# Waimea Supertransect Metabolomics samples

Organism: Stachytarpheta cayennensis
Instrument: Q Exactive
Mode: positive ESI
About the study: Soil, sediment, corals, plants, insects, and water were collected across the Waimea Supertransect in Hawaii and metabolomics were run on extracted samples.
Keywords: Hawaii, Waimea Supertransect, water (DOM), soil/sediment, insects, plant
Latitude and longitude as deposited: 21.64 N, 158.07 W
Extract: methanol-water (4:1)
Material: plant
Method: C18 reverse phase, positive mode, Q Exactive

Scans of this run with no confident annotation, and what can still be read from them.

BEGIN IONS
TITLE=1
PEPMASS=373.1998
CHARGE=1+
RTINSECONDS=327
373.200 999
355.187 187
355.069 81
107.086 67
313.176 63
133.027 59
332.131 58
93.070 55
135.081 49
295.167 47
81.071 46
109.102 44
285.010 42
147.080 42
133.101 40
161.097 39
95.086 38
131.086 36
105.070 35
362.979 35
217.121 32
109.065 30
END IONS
Ion formula C22H29O5+; adduct and structure open. This scan alone may not settle the call.

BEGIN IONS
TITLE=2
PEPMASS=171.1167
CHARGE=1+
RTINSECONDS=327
171.117 999 precursor
129.070 953 C10H9+
88.953 897
143.086 736 C11H11+
91.055 565 C7H7+
128.062 280 C10H8+•
100.113 142
89.072 140
142.078 118 C11H10+•
93.070 117 C7H9+
156.094 116 C12H12+•
106.964 107
115.055 70 C9H7+
111.044 62
105.070 60 C8H9+
153.070 49
128.049 48
129.979 45
137.055 45
141.070 42 C11H9+
107.086 42 C8H11+
79.055 36
END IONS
Best ion formula, uncertain: C13H15+. Possibly formed in the source.

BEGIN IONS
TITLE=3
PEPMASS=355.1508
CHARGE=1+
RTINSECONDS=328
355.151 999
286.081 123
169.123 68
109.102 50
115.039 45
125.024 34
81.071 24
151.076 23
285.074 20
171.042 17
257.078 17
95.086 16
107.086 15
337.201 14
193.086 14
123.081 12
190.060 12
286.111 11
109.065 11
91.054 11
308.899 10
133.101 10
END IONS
Ranked ion formulas (unconfirmed): C14H28O8P+ (score 0.66, explains 86%); C16H23N2O7+ (score 0.26, explains 82%). If right, neutral C14H27O8P, [M+H]+. Assuming C14H28O8P+: fragments: 285.074 C9H18O8P+, 257.078 C8H18O7P+, 193.086 C11H13O3+, 171.042 C4H12O5P+, 169.123 C10H17O2+, 151.076 C9H11O2+, 133.101 C10H13+, 125.024 C6H5O3+, 123.081 C8H11O+, 115.039 C5H7O3+, 109.102 C8H13+, 109.065 C7H9O+, 107.086 C8H11+, 95.086 C7H11+, 91.054 C7H7+, 81.071 C6H9+.

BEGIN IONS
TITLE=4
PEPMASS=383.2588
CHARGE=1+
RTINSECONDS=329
383.259 999 precursor
115.039 703 C5H7O3+
181.050 695
121.101 366 C9H13+
217.159 337 C15H21O+
93.070 331 C7H9+
137.096 321 C9H13O+
95.086 310 C7H11+
133.101 302 C10H13+
109.101 280 C8H13+
153.055 271 C8H9O3+
147.117 265 C11H15+
119.086 229 C9H11+
159.117 225 C12H15+
81.070 222 C6H9+
365.248 214 C25H33O2+
107.086 213 C8H11+
145.101 213 C11H13+
199.148 212 C15H19+
203.144 177 C14H19O+
171.118 175 C13H15+
161.133 168 C12H17+
END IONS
Best ion formula, uncertain: C25H35O3+.

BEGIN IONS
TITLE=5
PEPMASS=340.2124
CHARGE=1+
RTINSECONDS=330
123.117 999 C9H15+
81.071 296 C6H9+
107.086 260 C8H11+
95.086 251 C7H11+
83.050 244 C5H7O+
93.071 219 C7H9+
109.102 205 C8H13+
97.065 152 C6H9O+
121.102 133 C9H13+
105.070 118 C8H9+
91.055 108 C7H7+
123.080 104 C8H11O+
115.039 104 C5H7O3+
109.065 95 C7H9O+
299.198 74
151.111 73 C10H15O+
85.029 73 C4H5O2+
113.060 68 C6H9O2+
111.081 67 C7H11O+
145.101 63 C11H13+
95.050 60 C6H7O+
163.112 58 C11H15O+
END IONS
Likely formula C18H26O5 ([M+NH4]+, ion C18H30NO5+).

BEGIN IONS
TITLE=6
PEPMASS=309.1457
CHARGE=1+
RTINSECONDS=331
309.146 999 precursor
95.086 136 C7H11+
291.196 116
123.081 98 C8H11O+
81.071 98 C6H9+
95.050 68 C6H7O+
93.070 67 C7H9+
109.102 67 C8H13+
193.123 66 C12H17O2+
273.185 64
115.039 62 C5H7O3+
245.190 52
291.232 47
119.086 44 C9H11+
121.101 41 C9H13+
109.065 41 C7H9O+
83.086 40 C6H11+
99.081 40 C6H11O+
125.096 38 C8H13O+
123.117 37 C9H15+
91.055 35 C7H7+
137.097 35 C9H13O+
END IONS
Best ion formula, uncertain: C18H22NaO3+. Possibly formed in the source.

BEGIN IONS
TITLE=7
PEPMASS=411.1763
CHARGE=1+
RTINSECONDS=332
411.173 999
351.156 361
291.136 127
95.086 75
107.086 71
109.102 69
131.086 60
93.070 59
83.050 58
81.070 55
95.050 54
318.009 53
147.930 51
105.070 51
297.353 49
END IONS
Ranked ion formulas (unconfirmed): C22H28NaO6+ (score 0.10, explains 82%). Precursor loses C2H4O2 to 351.156. By mass alone: 131.086 C10H11+, 109.102 C8H13+, 107.086 C8H11+, 105.070 C8H9+, 95.086 C7H11+, 95.050 C6H7O+, 93.070 C7H9+, 83.050 C5H7O+, 81.070 C6H9+.

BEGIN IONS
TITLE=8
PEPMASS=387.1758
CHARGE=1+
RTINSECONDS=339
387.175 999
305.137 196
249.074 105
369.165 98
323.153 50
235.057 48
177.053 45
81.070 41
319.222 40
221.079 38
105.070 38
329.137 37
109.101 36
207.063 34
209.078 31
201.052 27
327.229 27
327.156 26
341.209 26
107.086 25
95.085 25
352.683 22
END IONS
Precursor loses C2H4O2 to 327.156. By mass alone: 109.101 C8H13+, 107.086 C8H11+, 105.070 C8H9+, 95.085 C7H11+, 81.070 C6H9+.

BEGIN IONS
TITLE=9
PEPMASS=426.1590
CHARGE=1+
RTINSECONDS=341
328.191 999 C20H26NO3+
346.201 263 C20H28NO4+
137.023 151 C7H5O3+
426.156 94 precursor
190.050 69 C10H8NO3+
123.044 48 C7H7O2+
135.045 47 C8H7O2+
190.160 37
95.086 35
81.071 31
204.066 26
173.132 22
79.055 21
300.194 21
93.071 20
END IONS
Best ion formula, uncertain: C20H28NO7S+.

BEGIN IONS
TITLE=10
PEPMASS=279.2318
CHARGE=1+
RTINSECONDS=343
95.086 999 C7H11+
109.102 639 C8H13+
203.180 635 C15H23+
81.071 594 C6H9+
243.211 584 C18H27+
93.070 554 C7H9+
141.091 531 C8H13O2+
99.045 454 C5H7O2+
133.101 442 C10H13+
107.086 431 C8H11+
147.117 414 C11H15+
121.101 397 C9H13+
135.117 371 C10H15+
119.086 329 C9H11+
187.148 285
161.133 285 C12H17+
173.133 268
279.232 247 precursor
105.070 242 C8H9+
149.133 241 C11H17+
159.117 202
145.101 195 C11H13+
END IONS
Likely the lipid FA 18:3 (C18H30O2, [M+H]+).

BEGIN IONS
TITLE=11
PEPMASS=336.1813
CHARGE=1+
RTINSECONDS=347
115.039 999 C5H7O3+
249.076 273 C13H13O5+
135.044 204 C8H7O2+
87.045 201 C4H7O2+
191.070 94 C11H11O3+
241.123 91 C16H17O2+
189.055 91 C11H9O3+
259.134 87 C16H19O3+
199.112 71 C14H15O+
163.076 71 C10H11O2+
185.097 66 C13H13O+
163.112 63 C11H15O+
245.118 63 C15H17O3+
217.123 58 C14H17O2+
117.070 55 C9H9+
189.091 54 C12H13O2+
143.034 53 C6H7O4+
231.139 52 C15H19O2+
227.106 51 C15H15O2+
81.071 50 C6H9+
287.128 50 C17H19O4+
203.107 49 C13H15O2+
END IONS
Best ion formula, uncertain: C18H26NO5+.

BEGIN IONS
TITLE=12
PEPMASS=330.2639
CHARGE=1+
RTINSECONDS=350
95.086 999 C7H11+
121.101 722 C9H13+
81.071 454 C6H9+
93.070 447 C7H9+
113.097 378 C7H13O+
277.216 365 C18H29O2+
139.112 359 C9H15O+
133.102 349 C10H13+
211.133 342
147.117 323 C11H15+
79.055 297 C6H7+
107.086 289 C8H11+
149.096 277 C10H13O+
193.122 259
91.055 222 C7H7+
135.117 222 C10H15+
90.977 215
109.102 212 C8H13+
131.086 202 C10H11+
185.118 193 C10H17O3+
105.070 178 C8H9+
295.227 177 C18H31O3+
END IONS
Tentatively CCCCCC1OC1CC1OC1CCCCCCCC(=O)O or a related isomer (C18H32O4, [M+NH4]+).
Chance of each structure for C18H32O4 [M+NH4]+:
- CCCCCC1OC1CC1OC1CCCCCCCC(=O)O, p=0.41
- not listed, p=0.59

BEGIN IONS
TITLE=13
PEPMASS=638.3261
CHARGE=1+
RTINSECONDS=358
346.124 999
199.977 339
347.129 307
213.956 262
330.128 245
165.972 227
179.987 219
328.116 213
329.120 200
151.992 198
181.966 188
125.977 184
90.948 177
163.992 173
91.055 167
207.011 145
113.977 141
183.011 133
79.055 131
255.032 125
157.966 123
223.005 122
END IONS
By mass alone: 91.055 C7H7+, 79.055 C6H7+. Often a marker: 91.055 (benzyl or tropylium); isomers are possible.

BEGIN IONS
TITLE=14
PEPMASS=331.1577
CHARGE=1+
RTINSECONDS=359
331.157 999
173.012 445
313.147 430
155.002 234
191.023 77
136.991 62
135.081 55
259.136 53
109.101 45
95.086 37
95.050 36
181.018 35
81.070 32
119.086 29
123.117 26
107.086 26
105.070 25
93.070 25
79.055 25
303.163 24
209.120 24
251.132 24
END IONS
Precursor loses H2O to 313.147. By mass alone: 135.081 C9H11O+, 123.117 C9H15+, 119.086 C9H11+, 109.101 C8H13+, 107.086 C8H11+, 105.070 C8H9+, 95.086 C7H11+, 95.050 C6H7O+, 93.070 C7H9+, 81.070 C6H9+, 79.055 C6H7+.

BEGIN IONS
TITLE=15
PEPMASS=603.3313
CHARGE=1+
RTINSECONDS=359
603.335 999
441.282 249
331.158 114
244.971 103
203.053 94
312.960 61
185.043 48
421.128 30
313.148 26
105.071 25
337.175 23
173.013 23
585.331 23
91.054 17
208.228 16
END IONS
By mass alone: 105.071 C8H9+, 91.054 C7H7+.

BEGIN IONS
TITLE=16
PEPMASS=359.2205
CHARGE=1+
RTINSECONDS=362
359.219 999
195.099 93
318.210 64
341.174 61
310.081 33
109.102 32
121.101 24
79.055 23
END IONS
By mass alone: 121.101 C9H13+, 109.102 C8H13+.

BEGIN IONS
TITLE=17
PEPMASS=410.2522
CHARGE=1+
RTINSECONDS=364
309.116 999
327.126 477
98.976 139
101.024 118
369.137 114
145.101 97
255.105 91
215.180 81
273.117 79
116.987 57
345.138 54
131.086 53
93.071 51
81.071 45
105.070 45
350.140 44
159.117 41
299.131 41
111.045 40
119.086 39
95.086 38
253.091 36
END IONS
Best ion formula, uncertain: C20H37NNaO6+. This ion alone may not settle the call.

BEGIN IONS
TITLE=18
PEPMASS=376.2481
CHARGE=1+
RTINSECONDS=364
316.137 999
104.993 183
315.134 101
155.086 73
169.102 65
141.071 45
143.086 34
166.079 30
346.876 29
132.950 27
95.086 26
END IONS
By mass alone: 169.102 C13H13+, 155.086 C12H11+.

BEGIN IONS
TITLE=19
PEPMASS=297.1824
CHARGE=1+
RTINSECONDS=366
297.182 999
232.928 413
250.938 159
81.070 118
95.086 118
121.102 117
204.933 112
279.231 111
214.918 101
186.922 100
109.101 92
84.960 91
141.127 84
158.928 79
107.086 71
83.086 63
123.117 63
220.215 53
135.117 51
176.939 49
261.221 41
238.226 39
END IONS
Ion formula C18H26NaO2+; adduct and structure open. This ion alone may not settle the call.

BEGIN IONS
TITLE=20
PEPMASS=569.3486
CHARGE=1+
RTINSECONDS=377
551.334 999 C32H48NaO6+
569.345 857 precursor
491.314 201 C30H44NaO4+
365.207 115
90.978 27
509.324 27
162.065 25
147.043 21
105.070 20
END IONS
Best ion formula, uncertain: C32H50NaO7+.

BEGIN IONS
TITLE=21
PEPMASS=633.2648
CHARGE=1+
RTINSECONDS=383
515.242 999
559.232 575 C32H32N4NaO4+
339.191 461 C15H28N2NaO5+
335.159 125 C15H24N2NaO5+
589.273 101
557.257 92 C35H33N4O3+
341.138 53
307.266 51
260.853 48
END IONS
Best ion formula, uncertain: C35H38N4NaO6+.

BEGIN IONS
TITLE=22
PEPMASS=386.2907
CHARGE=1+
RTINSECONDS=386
253.180 999 C15H25O3+
333.243 331 C21H33O3+
207.175 263 C14H23O+
157.123 257 C9H17O2+
81.071 234 C6H9+
235.170 225
85.029 197 C4H5O2+
99.081 176 C6H11O+
95.086 157 C7H11+
149.133 149 C11H17+
211.170 135 C13H23O2+
93.071 135 C7H9+
351.253 129 C21H35O4+
195.138 123 C12H19O2+
161.133 120 C12H17+
231.160 112 C12H23O4+
107.086 100 C8H11+
97.065 100 C6H9O+
225.186 95 C14H25O2+
133.101 85 C10H13+
189.163 84
305.249 83 C20H33O2+
END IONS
Best ion formula, uncertain: C21H40NO5+.
